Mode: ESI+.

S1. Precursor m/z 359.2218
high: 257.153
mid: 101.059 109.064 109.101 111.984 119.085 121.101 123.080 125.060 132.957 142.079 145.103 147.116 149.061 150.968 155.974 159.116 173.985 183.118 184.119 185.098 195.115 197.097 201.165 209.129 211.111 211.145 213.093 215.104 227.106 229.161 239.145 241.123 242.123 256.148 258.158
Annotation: Ion formula C22H31O4+; adduct and structure open. Eluted at 4.7 min.

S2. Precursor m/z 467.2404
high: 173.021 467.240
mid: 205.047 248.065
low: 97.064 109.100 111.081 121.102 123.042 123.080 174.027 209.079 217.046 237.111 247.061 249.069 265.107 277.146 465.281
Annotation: Best ion formula, uncertain: C26H36NaO6+. Another ion of the same compound would help confirm this. Eluted at 4.8 min.
Fragment ions: 97.064 = C6H9O+; 109.100 = C8H13+; 173.021 = C8H6NaO3+; 205.047 = C9H10NaO4+; 217.046 = C10H10NaO4+; 237.111 = C13H17O4+; 248.065 = C11H13NaO5+•; 265.107 = C14H17O5+; 467.240 = C26H36NaO6+ (precursor)

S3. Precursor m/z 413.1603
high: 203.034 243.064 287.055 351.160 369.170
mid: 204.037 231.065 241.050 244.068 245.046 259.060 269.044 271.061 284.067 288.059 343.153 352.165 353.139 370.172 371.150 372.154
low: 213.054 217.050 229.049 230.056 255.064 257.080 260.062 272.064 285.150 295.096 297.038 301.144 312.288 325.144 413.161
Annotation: Neutral losses: CO2 to 369.170, C2H4O2 to 353.139. Eluted at 4.9 min.

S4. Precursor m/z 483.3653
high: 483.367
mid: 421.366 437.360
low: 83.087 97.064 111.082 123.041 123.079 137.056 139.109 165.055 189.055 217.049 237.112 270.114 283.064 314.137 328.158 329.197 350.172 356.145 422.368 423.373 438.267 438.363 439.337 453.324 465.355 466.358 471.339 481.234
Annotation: C26H52NaO6+; most likely C26H52O6 as [M+Na]+. No structure assigned. Eluted at 4.9 min.

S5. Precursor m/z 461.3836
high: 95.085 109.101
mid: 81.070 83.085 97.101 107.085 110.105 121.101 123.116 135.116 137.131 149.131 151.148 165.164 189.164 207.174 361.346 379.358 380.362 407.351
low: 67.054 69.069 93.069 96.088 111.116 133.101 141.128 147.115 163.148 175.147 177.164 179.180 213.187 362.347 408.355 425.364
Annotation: Best ion formula, uncertain: C26H53O6+. This scan alone may not settle the call. Eluted at 5.0 min.
Fragment ions: 67.054 = C5H7+; 69.069 = C5H9+; 81.070 = C6H9+; 83.085 = C6H11+; 93.069 = C7H9+; 95.085 = C7H11+; 97.101 = C7H13+; 107.085 = C8H11+; 109.101 = C8H13+; 111.116 = C8H15+; 121.101 = C9H13+; 123.116 = C9H15+; 133.101 = C10H13+; 135.116 = C10H15+; 137.131 = C10H17+; 141.128 = C9H17O+; 149.131 = C11H17+; 151.148 = C11H19+; 163.148 = C12H19+; 165.164 = C12H21+; 175.147 = C13H19+; 177.164 = C13H21+; 189.164 = C14H21+; 207.174 = C14H23O+; 361.346 = C25H45O+; 407.351 = C26H47O3+

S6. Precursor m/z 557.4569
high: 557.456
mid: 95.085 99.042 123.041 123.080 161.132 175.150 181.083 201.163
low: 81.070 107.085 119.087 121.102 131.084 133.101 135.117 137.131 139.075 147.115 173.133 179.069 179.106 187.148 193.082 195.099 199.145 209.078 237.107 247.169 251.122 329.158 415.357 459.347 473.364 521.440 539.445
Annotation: Best ion formula, uncertain: C36H61O4+. Eluted at 5.1 min.
Fragment ions: 81.070 = C6H9+; 95.085 = C7H11+; 107.085 = C8H11+; 121.102 = C9H13+; 131.084 = C10H11+; 133.101 = C10H13+; 137.131 = C10H17+; 139.075 = C8H11O2+; 161.132 = C12H17+; 173.133 = C13H17+; 179.069 = C10H11O3+; 179.106 = C11H15O2+; 187.148 = C14H19+; 201.163 = C15H21+; 247.169 = C16H23O2+; 415.357 = C28H47O2+; 459.347 = C29H47O4+; 539.445 = C36H59O3+; 557.456 = C36H61O4+ (precursor)

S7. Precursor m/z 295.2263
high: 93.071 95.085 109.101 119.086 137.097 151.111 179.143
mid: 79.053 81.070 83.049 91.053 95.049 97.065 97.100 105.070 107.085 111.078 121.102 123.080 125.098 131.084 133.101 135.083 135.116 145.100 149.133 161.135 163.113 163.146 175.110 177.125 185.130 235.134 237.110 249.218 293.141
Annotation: Ion formula C18H31O3+; adduct and structure open. Eluted at 5.1 min.
Fragment ions: 79.053 = C6H7+; 81.070 = C6H9+; 83.049 = C5H7O+; 91.053 = C7H7+; 93.071 = C7H9+; 95.049 = C6H7O+; 95.085 = C7H11+; 97.065 = C6H9O+; 97.100 = C7H13+; 105.070 = C8H9+; 107.085 = C8H11+; 109.101 = C8H13+; 119.086 = C9H11+; 121.102 = C9H13+; 133.101 = C10H13+; 135.116 = C10H15+; 149.133 = C11H17+; 151.111 = C10H15O+; 179.143 = C12H19O+

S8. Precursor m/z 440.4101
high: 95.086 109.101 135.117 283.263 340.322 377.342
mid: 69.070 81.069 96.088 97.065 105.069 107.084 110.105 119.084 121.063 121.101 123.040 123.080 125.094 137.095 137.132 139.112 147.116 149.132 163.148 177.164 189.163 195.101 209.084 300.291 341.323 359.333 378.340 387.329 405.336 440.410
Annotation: Best ion formula, uncertain: C27H54NO3+. Eluted at 5.2 min.

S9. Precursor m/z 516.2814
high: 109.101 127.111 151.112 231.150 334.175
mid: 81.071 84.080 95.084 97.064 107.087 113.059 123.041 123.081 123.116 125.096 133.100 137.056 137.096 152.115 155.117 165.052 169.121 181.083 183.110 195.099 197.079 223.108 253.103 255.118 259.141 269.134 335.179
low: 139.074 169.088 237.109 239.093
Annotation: C26H38N5O6+; most likely C26H37N5O6 as [M+H]+. No structure assigned. This scan alone may not settle the call. Eluted at 5.3 min.
Fragment ions: 84.080 = C5H10N+; 95.084 = C7H11+; 97.064 = C6H9O+; 109.101 = C8H13+; 113.059 = C6H9O2+; 123.116 = C9H15+; 125.096 = C8H13O+; 127.111 = C8H15O+; 133.100 = C10H13+; 137.096 = C9H13O+; 139.074 = C8H11O2+; 151.112 = C10H15O+; 155.117 = C8H15N2O+; 165.052 = C7H7N3O2+•; 169.121 = C10H17O2+; 181.083 = C8H11N3O2+•; 195.099 = C9H13N3O2+•; 197.079 = C8H11N3O3+•; 223.108 = C11H15N2O3+; 239.093 = C13H11N4O+; 334.175 = C17H24N3O4+

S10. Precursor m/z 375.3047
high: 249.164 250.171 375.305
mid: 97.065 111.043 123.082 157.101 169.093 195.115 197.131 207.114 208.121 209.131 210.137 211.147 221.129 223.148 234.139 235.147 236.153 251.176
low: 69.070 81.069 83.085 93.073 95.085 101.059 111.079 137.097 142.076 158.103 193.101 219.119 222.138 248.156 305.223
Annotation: Best ion formula, uncertain: C28H39+. Another ion of the same compound would help confirm this. Eluted at 5.4 min.
Fragment ions: 69.070 = C5H9+; 81.069 = C6H9+; 83.085 = C6H11+; 95.085 = C7H11+; 157.101 = C12H13+; 193.101 = C15H13+; 197.131 = C15H17+; 209.131 = C16H17+; 211.147 = C16H19+; 223.148 = C17H19+; 234.139 = C18H18+•; 235.147 = C18H19+; 249.164 = C19H21+; 250.171 = C19H22+•; 375.305 = C28H39+ (precursor)

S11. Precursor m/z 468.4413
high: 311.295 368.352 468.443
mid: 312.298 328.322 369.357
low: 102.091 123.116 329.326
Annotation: Small ions: 123.116 C9H15+, 102.091 C5H12NO+. Eluted at 5.5 min.

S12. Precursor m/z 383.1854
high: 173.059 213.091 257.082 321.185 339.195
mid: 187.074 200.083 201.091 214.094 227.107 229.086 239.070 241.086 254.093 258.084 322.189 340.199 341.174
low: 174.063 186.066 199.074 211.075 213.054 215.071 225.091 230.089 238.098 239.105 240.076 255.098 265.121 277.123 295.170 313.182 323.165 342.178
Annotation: [M+H]+ of C23H26O5; a weak lead is Monascorubrin, CC=CC1=CC2=CC3=C(C(=O)CCCCCCC)C(=O)OC3(C)C(=O)C2=CO1 or something close to it. Eluted at 5.5 min.
Chance of each structure for C23H26O5 [M+H]+: Monascorubrin, CC=CC1=CC2=CC3=C(C(=O)CCCCCCC)C(=O)OC3(C)C(=O)C2=CO1 0.39; something else 0.61
Fragment ions: 173.059 = C11H9O2+; 187.074 = C12H11O2+; 199.074 = C13H11O2+; 200.083 = C13H12O2+•; 201.091 = C13H13O2+; 211.075 = C14H11O2+; 213.054 = C13H9O3+; 213.091 = C14H13O2+; 225.091 = C15H13O2+; 227.107 = C15H15O2+; 229.086 = C14H13O3+; 239.070 = C15H11O3+; 241.086 = C15H13O3+; 254.093 = C16H14O3+•; 265.121 = C18H17O2+; 339.195 = C22H27O3+; 341.174 = C21H25O4+

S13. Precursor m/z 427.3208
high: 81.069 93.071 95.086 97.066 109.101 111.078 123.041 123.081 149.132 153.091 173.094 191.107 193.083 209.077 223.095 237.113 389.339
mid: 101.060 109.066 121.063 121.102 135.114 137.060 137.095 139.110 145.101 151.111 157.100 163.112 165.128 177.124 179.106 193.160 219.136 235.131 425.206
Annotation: Best ion formula, uncertain: C28H43O3+. Eluted at 5.6 min.

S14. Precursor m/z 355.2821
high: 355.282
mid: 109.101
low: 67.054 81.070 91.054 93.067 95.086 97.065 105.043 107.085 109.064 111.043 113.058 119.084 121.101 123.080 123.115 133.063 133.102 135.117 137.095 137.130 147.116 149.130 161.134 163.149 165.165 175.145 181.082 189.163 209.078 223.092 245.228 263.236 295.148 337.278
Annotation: Small ions: 135.117 C10H15+, 121.101 C9H13+, 109.101 C8H13+, 107.085 C8H11+, 91.054 C7H7+, 67.054 C5H7+. Commonly read as 91.054 (benzyl or tropylium), though other structures fit. Eluted at 5.7 min.

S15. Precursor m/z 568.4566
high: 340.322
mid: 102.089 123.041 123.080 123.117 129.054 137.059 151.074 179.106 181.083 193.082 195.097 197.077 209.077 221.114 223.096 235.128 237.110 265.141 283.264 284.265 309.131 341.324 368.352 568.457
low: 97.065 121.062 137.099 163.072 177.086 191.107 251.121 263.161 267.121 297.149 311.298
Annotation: Best ion formula, uncertain: C33H62NO6+. Eluted at 5.7 min.

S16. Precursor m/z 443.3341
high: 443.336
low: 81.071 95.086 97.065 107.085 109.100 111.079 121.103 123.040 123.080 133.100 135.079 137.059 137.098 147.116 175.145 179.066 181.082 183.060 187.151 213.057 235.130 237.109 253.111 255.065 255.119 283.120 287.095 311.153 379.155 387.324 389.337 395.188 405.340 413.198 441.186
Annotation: Small ions: 137.059 C8H9O2+, 133.100 C10H13+, 107.085 C8H11+, 97.065 C6H9O+, 95.086 C7H11+. Eluted at 5.7 min.

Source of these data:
Sample origin: Curreya grandicipis
Instrument: impact HD
Preparation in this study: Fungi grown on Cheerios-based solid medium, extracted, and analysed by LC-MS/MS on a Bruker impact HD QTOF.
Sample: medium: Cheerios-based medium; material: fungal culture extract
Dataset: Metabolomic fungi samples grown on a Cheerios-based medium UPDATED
